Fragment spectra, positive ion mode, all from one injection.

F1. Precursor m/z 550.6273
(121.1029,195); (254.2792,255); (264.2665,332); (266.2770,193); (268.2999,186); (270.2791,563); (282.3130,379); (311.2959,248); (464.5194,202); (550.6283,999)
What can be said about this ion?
Tentative composition C38H80N+. This scan alone may not settle the call. Much of the strong signal is not assigned to this ion. Retention 11.2 min.

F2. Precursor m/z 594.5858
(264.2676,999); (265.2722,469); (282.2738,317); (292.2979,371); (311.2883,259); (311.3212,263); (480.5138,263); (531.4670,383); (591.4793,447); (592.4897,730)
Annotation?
No formula scored well. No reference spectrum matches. Retention 10.8 min.

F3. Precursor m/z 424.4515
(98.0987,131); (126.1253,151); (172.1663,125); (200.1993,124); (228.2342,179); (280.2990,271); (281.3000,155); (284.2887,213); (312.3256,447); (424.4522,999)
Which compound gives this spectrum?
Tentative composition C28H58NO+. This scan alone may not settle the call. Retention 11.2 min.

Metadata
Species named by the depositors: Homo sapiens
MS platform: maXis
Study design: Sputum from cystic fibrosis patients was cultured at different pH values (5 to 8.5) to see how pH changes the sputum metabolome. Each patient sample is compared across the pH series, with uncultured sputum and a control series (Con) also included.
Dose: pH 6
Project: WinCF pH Experiment Dec 2015
Tags: Cystic Fibrosis
